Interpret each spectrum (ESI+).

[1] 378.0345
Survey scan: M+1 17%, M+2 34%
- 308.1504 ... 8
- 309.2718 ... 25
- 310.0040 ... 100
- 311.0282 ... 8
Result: Reads as inorganic or metal-containing ion. A better scan would help confirm this. Confidence 0.78. Elutes at 23.0 min. Collision energy 35.

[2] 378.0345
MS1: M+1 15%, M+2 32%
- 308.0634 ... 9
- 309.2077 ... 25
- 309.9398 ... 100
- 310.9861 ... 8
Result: Reads as inorganic or metal-containing ion. A better scan would help confirm this. Confidence 0.78. Elutes at 23.5 min. Collision energy 35.

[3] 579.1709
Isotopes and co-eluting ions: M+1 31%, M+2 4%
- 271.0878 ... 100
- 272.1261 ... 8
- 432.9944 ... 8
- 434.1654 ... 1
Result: Ion formula probably C27H31O14+. A better scan would help confirm this. Much of the strong signal is not assigned to this ion. Elutes at 23.2 min. Collision energy 35.

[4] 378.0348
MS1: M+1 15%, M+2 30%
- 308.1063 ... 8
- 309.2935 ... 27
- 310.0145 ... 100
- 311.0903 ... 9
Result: Reads as inorganic or metal-containing ion. A better scan would help confirm this. Confidence 0.78. Elutes at 23.4 min. Collision energy 35.

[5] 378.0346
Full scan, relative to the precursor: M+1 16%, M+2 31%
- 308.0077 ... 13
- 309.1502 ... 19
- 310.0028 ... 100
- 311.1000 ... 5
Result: Reads as inorganic or metal-containing ion. A better scan would help confirm this. Confidence 0.78. Elutes at 23.5 min. Collision energy 35.

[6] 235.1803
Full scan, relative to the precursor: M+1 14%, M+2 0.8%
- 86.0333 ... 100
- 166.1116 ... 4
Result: Ion formula probably C14H23N2O+. Much of the strong signal is not assigned to this ion. Elutes at 23.4 min. Collision energy 35.

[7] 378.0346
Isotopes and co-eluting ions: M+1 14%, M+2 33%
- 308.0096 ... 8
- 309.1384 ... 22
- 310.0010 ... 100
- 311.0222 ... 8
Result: Reads as inorganic or metal-containing ion. A better scan would help confirm this. Confidence 0.78. Elutes at 23.4 min. Collision energy 35.

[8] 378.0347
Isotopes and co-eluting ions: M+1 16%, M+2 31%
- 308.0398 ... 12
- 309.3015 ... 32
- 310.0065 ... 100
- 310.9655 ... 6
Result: Reads as inorganic or metal-containing ion. A better scan would help confirm this. Confidence 0.78. Elutes at 23.2 min. Collision energy 35.

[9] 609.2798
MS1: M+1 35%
- 195.1086 ... 18
- 196.0510 ... 5
- 236.1014 ... 7
- 237.1550 ... 4
- 365.2964 ... 7 "C25H37N2+"
- 366.2712 ... 10
- 368.3898 ... 8
- 369.2783 ... 10
- 397.3730 ... 77
- 398.2730 ... 90
- 436.2408 ... 11
- 437.2182 ... 12 "C23H33O8+"
- 448.2592 ... 79
- 449.1550 ... 100
- 577.5387 ... 11
- 578.3555 ... 31
- 592.2594 ... 6 "C33H38NO9+"
- 593.3275 ... 4
Result: [M+H]+ of C33H40N2O9; best candidate, uncertain: Reserpine, COC(=O)C1C2CC3c4[nH]c5cc(OC)ccc5c4CCN3CC2CC(OC(=O)c2cc(OC)c(OC)c(OC)c2)C1OC. A better scan would help confirm this. Confidence 0.58. Elutes at 23.5 min. Collision energy 35.
Ranked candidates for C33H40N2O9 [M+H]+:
Reserpine, COC(=O)C1C2CC3c4[nH]c5cc(OC)ccc5c4CCN3CC2CC(OC(=O)c2cc(OC)c(OC)c(OC)c2)C1OC (0.58)
Methoserpidine, COC(=O)C1C2CC3c4[nH]c5ccc(OC)cc5c4CCN3CC2CC(OC(=O)c2cc(OC)c(OC)c(OC)c2)C1OC (0.06)
something else (0.36)

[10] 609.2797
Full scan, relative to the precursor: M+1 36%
- 195.0963 ... 18 "C6H15N2O5+"
- 196.1161 ... 6 "C7H18NO5+"
- 236.1184 ... 9
- 337.2684 ... 3
- 365.1957 ... 9 "C20H29O6+"
- 366.2382 ... 13
- 368.2043 ... 10
- 369.2563 ... 10
- 397.1615 ... 72
- 398.2416 ... 100
- 435.2425 ... 3
- 436.1608 ... 9 "C21H26NO9+"
- 437.1063 ... 13
- 448.2061 ... 79
- 449.2267 ... 94
- 577.4102 ... 11
- 578.3014 ... 31
- 592.3359 ... 4
Result: [M+H]+ of C33H40N2O9; best candidate, uncertain: Reserpine, COC(=O)C1C2CC3c4[nH]c5cc(OC)ccc5c4CCN3CC2CC(OC(=O)c2cc(OC)c(OC)c(OC)c2)C1OC. A better scan would help confirm this. Confidence 0.58. Elutes at 23.5 min. Collision energy 35.
Ranked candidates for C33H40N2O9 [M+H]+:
Reserpine, COC(=O)C1C2CC3c4[nH]c5cc(OC)ccc5c4CCN3CC2CC(OC(=O)c2cc(OC)c(OC)c(OC)c2)C1OC (0.58)
Methoserpidine, COC(=O)C1C2CC3c4[nH]c5ccc(OC)cc5c4CCN3CC2CC(OC(=O)c2cc(OC)c(OC)c(OC)c2)C1OC (0.06)
something else (0.36)

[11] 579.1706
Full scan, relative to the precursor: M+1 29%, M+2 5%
- 271.1160 ... 100 "C13H19O6+"
- 272.1319 ... 7
- 432.9753 ... 7
- 434.0471 ... 1
Result: Ion formula probably C27H31O14+. A better scan would help confirm this. Confidence 0.88. Elutes at 23.3 min. Collision energy 35.
Ranked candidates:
Rhoifolin, CC1OC(OC2C(Oc3cc(O)c4c(=O)cc(-c5ccc(O)cc5)oc4c3)OC(CO)C(O)C2O)C(O)C(O)C1O as [M+H]+ (0.21)
pelargonidin-3-O-rutinoside, CC1OC(OCC2OC(Oc3cc4c(O)cc(O)cc4[o+]c3-c3ccc(O)cc3)C(O)C(O)C2O)C(O)C(O)C1O as [M]+ (0.04)
something else (0.75)

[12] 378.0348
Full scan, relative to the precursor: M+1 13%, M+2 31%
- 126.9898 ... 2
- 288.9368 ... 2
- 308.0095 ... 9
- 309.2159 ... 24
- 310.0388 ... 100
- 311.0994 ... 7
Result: Reads as inorganic or metal-containing ion. A better scan would help confirm this. Confidence 0.78. Elutes at 23.3 min. Collision energy 35.

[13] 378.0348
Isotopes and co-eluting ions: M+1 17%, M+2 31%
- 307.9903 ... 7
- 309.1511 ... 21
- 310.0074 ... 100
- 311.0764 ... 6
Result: Reads as inorganic or metal-containing ion. A better scan would help confirm this. Confidence 0.78. Elutes at 23.1 min. Collision energy 35.

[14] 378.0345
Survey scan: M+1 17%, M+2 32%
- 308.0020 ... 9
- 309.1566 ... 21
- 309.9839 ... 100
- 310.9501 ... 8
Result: Reads as inorganic or metal-containing ion. Confidence 0.80. Elutes at 23.4 min. Collision energy 35.

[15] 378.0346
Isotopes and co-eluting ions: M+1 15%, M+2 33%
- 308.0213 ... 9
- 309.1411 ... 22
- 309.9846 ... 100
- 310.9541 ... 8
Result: Reads as inorganic or metal-containing ion. A better scan would help confirm this. Confidence 0.78. Elutes at 23.0 min. Collision energy 35.

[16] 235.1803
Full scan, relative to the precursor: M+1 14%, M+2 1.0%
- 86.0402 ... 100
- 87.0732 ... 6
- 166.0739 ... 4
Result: Ion formula probably C14H23N2O+. Much of the strong signal is not assigned to this ion. Elutes at 23.5 min. Collision energy 35.

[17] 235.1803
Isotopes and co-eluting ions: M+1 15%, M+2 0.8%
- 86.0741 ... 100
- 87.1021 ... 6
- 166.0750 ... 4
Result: Ion formula probably C14H23N2O+. Confidence 0.61. Elutes at 23.1 min. Collision energy 35.

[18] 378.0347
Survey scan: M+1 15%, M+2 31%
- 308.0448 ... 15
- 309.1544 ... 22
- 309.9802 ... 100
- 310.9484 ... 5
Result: Reads as inorganic or metal-containing ion. Confidence 0.80. Elutes at 23.2 min. Collision energy 35.

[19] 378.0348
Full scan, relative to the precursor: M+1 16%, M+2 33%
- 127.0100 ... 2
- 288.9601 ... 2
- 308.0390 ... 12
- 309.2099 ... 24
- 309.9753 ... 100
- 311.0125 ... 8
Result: Reads as inorganic or metal-containing ion. A better scan would help confirm this. Confidence 0.78. Elutes at 23.3 min. Collision energy 35.

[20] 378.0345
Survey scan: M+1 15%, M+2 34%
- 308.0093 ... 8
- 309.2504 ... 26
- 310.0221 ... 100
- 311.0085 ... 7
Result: Reads as inorganic or metal-containing ion. A better scan would help confirm this. Confidence 0.78. Elutes at 23.1 min. Collision energy 35.

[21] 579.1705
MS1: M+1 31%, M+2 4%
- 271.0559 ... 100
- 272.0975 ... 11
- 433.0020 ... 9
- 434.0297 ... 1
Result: Ion formula probably C27H31O14+. A better scan would help confirm this. Confidence 0.88. Elutes at 23.3 min. Collision energy 35.
Ranked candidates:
Rhoifolin, CC1OC(OC2C(Oc3cc(O)c4c(=O)cc(-c5ccc(O)cc5)oc4c3)OC(CO)C(O)C2O)C(O)C(O)C1O as [M+H]+ (0.21)
pelargonidin-3-O-rutinoside, CC1OC(OCC2OC(Oc3cc4c(O)cc(O)cc4[o+]c3-c3ccc(O)cc3)C(O)C(O)C2O)C(O)C(O)C1O as [M]+ (0.04)
something else (0.75)

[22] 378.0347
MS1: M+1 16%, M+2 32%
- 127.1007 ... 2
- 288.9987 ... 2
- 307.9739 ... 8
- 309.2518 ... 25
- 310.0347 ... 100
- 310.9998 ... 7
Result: Reads as inorganic or metal-containing ion. A better scan would help confirm this. Confidence 0.78. Elutes at 23.3 min. Collision energy 35.

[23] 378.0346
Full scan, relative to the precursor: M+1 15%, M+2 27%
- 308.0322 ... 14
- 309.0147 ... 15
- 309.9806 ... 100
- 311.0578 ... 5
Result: Reads as inorganic or metal-containing ion. A better scan would help confirm this. Confidence 0.78. Elutes at 23.0 min. Collision energy 35.

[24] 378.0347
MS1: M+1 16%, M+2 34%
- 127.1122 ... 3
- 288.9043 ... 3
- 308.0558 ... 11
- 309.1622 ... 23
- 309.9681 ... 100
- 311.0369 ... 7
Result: Reads as inorganic or metal-containing ion. A better scan would help confirm this. Confidence 0.78. Elutes at 23.3 min. Collision energy 35.

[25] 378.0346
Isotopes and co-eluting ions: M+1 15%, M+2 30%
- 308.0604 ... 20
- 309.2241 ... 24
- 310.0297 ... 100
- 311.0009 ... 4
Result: Reads as inorganic or metal-containing ion. A better scan would help confirm this. Confidence 0.78. Elutes at 23.1 min. Collision energy 35.

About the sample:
Listed for the study as a whole: Jatropha curcas, blank sample
Mass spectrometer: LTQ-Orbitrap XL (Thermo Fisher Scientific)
This injection: isolate: KDRI2022_SE15_JC0002; dev stage: stage 2; organism: Jatropha curcas; tissue: fruit
Study: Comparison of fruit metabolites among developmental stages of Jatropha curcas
